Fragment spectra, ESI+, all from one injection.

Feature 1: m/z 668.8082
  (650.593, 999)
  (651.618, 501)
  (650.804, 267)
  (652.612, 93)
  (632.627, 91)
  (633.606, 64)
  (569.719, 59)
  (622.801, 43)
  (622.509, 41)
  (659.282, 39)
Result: Likely inorganic or metal-containing ion. (p = 0.65). RT 18.6 min.

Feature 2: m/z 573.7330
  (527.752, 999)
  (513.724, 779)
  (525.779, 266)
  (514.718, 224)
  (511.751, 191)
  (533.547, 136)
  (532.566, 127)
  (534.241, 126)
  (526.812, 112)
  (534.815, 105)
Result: Likely inorganic or metal-containing ion. (p = 0.65). RT 18.7 min.

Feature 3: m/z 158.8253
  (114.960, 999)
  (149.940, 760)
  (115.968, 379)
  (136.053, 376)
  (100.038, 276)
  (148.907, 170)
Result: Likely inorganic or metal-containing ion. (p = 0.65). RT 18.9 min.

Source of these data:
Organism or sample type: Fungi
Acquired on: amaZon X
Study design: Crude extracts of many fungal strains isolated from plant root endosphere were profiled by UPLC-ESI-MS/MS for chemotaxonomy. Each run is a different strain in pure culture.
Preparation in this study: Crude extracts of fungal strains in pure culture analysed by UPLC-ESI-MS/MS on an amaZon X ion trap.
Material: crude extract of pure fungal culture
Method: UPLC-ESI-MS/MS, amaZon X
Setting: root endosphere isolate
Dataset: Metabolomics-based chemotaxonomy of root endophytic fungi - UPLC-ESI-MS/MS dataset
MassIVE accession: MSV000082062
